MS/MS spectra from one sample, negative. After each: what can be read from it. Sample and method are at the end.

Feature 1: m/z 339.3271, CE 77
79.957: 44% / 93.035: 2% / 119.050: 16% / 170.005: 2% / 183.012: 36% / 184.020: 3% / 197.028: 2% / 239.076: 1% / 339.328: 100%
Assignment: Tentative composition C22H43O2-. Possibly formed in the source. The spectrum may be mixed. Retention time: 0.8 min.

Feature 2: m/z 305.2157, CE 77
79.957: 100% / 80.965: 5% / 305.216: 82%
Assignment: [M-H]- of C16H34O3S; probably 1-Hexadecanesulfonic acid, CCCCCCCCCCCCCCCCS(=O)(=O)O or a near isomer. Class: Organic sulfonic acids and derivatives. (p = 0.80). Retention time: 0.8 min.
Structure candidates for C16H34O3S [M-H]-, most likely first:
1-Hexadecanesulfonic acid, CCCCCCCCCCCCCCCCS(=O)(=O)O, p=80%
other, p=20%
Annotated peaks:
80.965 HO3S-
305.216 C16H33O3S- (precursor)

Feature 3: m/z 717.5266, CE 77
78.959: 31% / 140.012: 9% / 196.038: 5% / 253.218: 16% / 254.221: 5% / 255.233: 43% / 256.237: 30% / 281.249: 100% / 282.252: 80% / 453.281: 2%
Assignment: Tentatively the lipid PE 34:1 (C39H76NO8P, [M-H]-). The selected precursor is its M+1 isotope peak. (p = 0.51). Retention time: 0.9 min.

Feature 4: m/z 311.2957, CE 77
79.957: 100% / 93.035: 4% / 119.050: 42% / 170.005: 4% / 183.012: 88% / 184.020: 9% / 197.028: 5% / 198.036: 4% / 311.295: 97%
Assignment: C20H39O2-; most likely C20H40O2 as [M-H]-. No structure assigned. The spectrum may be mixed. Retention time: 0.8 min.

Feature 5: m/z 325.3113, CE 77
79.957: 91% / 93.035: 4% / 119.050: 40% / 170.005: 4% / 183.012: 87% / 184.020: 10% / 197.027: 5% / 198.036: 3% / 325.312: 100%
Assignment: Tentative composition C21H41O2-. The spectrum may be mixed. Retention time: 0.8 min.

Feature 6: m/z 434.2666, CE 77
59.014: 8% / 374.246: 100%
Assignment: C23H36N3O5-; most likely C21H33N3O3 as [M+CH3COO]-. No structure assigned. Class: Benzene and substituted derivatives. (p = 0.78). Retention time: 0.8 min.
Structure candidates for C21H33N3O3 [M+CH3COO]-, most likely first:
CC(C)(C)C(=O)Nc1cc(NC(=O)C(C)(C)C)cc(NC(=O)C(C)(C)C)c1, p=49%
N-[3,5-bis(3-methylbutanoylamino)phenyl]-3-methylbutanamide, CC(C)CC(=O)Nc1cc(NC(=O)CC(C)C)cc(NC(=O)CC(C)C)c1, p=4%
other, p=47%
Annotated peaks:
59.014 C2H3O2-
374.246 C21H32N3O3-

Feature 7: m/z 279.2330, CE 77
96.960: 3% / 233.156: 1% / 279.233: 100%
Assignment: The ion is C18H31O2-. This scan alone may not settle the call. Retention time: 0.8 min.

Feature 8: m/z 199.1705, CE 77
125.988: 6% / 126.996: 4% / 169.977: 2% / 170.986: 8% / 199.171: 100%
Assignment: The ion is C12H23O2-. Retention time: 0.8 min.

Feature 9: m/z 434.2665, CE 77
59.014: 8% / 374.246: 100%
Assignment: Tentative composition C23H36N3O5-. (p = 0.85). Retention time: 0.8 min.
Annotated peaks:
59.014 C2H3O2-
374.246 C21H32N3O3-

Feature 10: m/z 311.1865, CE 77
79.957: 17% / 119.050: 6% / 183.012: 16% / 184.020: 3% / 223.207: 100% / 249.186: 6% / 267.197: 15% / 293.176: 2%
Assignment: C17H27O5-; most likely C17H28O5 as [M-H]-. No structure assigned. (p = 0.86) The spectrum may be mixed. Retention time: 0.9 min.
Structure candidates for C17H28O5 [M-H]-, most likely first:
11-(2-hydroxy-3,4-dimethyl-5-oxofuran-2-yl)undecanoic acid, CC1=C(C)C(O)(CCCCCCCCCCC(=O)O)OC1=O, p=19%
COC(C)(C)CCCC(C)CC=C(C(=O)O)C(C)=CC(=O)O, p=15%
5-oxo-2-(1-oxododecan-2-yl)oxolane-2-carboxylic acid, CCCCCCCCCCC(C=O)C1(C(=O)O)CCC(=O)O1, p=3%
other, p=63%
Annotated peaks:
119.050 C8H7O-
223.207 C15H27O-
249.186 C16H25O2-
267.197 C16H27O3-

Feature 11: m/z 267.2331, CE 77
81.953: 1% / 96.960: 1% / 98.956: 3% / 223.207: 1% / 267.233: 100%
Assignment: The ion is C17H31O2-. Possibly formed in the source. Retention time: 0.8 min.

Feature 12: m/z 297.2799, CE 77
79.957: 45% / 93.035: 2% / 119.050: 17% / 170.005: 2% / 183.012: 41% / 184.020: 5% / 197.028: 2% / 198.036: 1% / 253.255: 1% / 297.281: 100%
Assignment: The ion is C19H37O2-. The spectrum may be mixed. Retention time: 0.8 min.

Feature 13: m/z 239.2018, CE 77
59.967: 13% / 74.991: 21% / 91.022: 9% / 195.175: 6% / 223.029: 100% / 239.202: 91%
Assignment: The ion is C15H27O2-. Some main peaks are unassigned, so the spectrum may be mixed. Retention time: 0.8 min.

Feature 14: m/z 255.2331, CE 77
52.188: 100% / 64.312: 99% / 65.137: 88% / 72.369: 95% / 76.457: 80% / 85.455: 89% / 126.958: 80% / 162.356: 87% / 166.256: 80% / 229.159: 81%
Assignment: The ion is C16H31O2-. This scan alone may not settle the call. Some main peaks are unassigned, so the spectrum may be mixed. Retention time: 0.8 min.

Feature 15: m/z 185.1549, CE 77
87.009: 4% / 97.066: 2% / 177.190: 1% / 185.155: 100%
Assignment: C11H21O2-; most likely C11H22O2 as [M-H]-. No structure assigned. Retention time: 0.9 min.

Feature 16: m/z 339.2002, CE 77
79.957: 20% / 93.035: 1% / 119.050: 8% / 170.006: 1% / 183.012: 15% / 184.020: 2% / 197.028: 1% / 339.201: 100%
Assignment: Likely calcium adduct ion: CaC13H35N2O3S-. (p = 0.50). Retention time: 0.8 min.

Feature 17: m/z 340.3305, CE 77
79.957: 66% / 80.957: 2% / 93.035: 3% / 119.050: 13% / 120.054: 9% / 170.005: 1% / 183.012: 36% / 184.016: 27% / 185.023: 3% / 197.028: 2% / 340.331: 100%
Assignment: Tentative composition C22H43O2-. The selected precursor is its M+1 isotope peak. The spectrum may be mixed. Retention time: 0.8 min.

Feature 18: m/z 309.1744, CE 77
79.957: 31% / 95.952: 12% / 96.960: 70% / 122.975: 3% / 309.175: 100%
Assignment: [M-H]- of C14H30O5S; probably C12-ae1s (tentative), CCCCCCCCCCCCOCCOS(=O)(=O)O or a near isomer. Class: Organic sulfuric acids and derivatives. (p = 0.80). Retention time: 0.8 min.
Structure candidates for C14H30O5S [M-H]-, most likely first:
C12-ae1s (tentative), CCCCCCCCCCCCOCCOS(=O)(=O)O, p=80%
other, p=20%
Annotated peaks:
96.960 HO4S-
122.975 C2H3O4S-
309.175 C14H29O5S- (precursor)

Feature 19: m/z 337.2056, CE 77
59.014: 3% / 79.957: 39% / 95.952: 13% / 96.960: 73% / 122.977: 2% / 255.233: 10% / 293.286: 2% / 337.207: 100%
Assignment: [M-H]- of C16H34O5S; probably 2-tetradecoxyethyl hydrogen sulfate, CCCCCCCCCCCCCCOCCOS(=O)(=O)O or a near isomer. Class: Organic sulfuric acids and derivatives. (p = 0.78). Retention time: 0.7 min.
Structure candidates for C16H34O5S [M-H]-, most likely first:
2-tetradecoxyethyl hydrogen sulfate, CCCCCCCCCCCCCCOCCOS(=O)(=O)O, p=78%
other, p=22%
Annotated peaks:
96.960 HO4S-
255.233 C16H31O2-
337.207 C16H33O5S- (precursor)

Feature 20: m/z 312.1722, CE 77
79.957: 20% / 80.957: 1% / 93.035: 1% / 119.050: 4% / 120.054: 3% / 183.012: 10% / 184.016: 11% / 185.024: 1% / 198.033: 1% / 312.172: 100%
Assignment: C17H27O3S-; most likely C17H28O3S as [M-H]-. No structure assigned. Class: Benzene and substituted derivatives. The selected precursor is its M+1 isotope peak. (p = 0.93). Retention time: 0.8 min.

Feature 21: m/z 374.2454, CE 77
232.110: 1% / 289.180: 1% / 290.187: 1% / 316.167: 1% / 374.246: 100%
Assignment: Tentatively CC(C)(C)C(=O)Nc1cc(NC(=O)C(C)(C)C)cc(NC(=O)C(C)(C)C)c1 (C21H33N3O3, [M-H]-). Class: Benzene and substituted derivatives. (p = 0.55). Retention time: 0.8 min.
Structure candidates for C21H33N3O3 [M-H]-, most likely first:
CC(C)(C)C(=O)Nc1cc(NC(=O)C(C)(C)C)cc(NC(=O)C(C)(C)C)c1, p=55%
other, p=45%
Annotated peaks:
232.110 C12H14N3O2-
289.180 C16H23N3O2-•
290.187 C16H24N3O2-
316.167 C17H22N3O3-
374.246 C21H32N3O3- (precursor)

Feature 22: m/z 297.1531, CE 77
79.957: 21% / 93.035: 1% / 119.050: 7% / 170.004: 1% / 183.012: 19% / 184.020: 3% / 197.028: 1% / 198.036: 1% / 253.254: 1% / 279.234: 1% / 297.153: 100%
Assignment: [M-H]- of C16H26O3S; a weak lead is 4-decan-3-ylbenzenesulfonic acid, CCCCCCCC(CC)c1ccc(S(=O)(=O)O)cc1 or something close to it. Class: Benzene and substituted derivatives. (p = 0.51) The spectrum may be mixed. Retention time: 0.8 min.
Structure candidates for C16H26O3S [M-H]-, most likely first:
4-decan-3-ylbenzenesulfonic acid, CCCCCCCC(CC)c1ccc(S(=O)(=O)O)cc1, p=26%
4-decan-5-ylbenzenesulfonic acid, CCCCCC(CCCC)c1ccc(S(=O)(=O)O)cc1, p=13%
C10-LAS, CCCCCCC(CCC)c1ccc(S(=O)(=O)O)cc1, p=10%
4-decan-2-ylbenzenesulfonic acid, CCCCCCCCC(C)c1ccc(S(=O)(=O)O)cc1, p=9%
other, p=42%
Annotated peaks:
93.035 C6H5O-
119.050 C8H7O-
183.012 C8H7O3S-
184.020 C8H8O3S-•
197.028 C9H9O3S-
297.153 C16H25O3S- (precursor)

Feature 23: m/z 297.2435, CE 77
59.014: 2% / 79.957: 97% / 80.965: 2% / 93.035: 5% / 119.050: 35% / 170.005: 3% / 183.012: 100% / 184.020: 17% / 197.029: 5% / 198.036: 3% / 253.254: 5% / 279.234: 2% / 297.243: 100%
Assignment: C18H33O3-; most likely C18H34O3 as [M-H]-. No structure assigned. The spectrum may be mixed. Retention time: 0.8 min.

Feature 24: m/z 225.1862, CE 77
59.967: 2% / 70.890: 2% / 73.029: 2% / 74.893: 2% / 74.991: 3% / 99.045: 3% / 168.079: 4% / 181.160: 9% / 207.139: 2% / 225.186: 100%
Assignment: C14H25O2-; most likely C14H26O2 as [M-H]-. No structure assigned. Retention time: 0.8 min.

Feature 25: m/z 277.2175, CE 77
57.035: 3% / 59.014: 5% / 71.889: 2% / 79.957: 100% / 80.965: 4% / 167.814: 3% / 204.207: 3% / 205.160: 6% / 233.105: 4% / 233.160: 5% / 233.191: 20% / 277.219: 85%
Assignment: C18H29O2-; most likely C18H30O2 as [M-H]-. No structure assigned. Retention time: 0.8 min.

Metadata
Organism or sample type: Escherichia coli
MS platform: Thermo Orbitrap Exploris 240
Preparation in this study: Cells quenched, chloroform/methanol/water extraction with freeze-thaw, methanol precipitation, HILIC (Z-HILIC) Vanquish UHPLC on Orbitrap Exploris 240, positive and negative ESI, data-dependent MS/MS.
Sample metadata: time: 4 h; strain: clinical isolate; dose: 4x MIC; material: bacterial cell pellet
Project: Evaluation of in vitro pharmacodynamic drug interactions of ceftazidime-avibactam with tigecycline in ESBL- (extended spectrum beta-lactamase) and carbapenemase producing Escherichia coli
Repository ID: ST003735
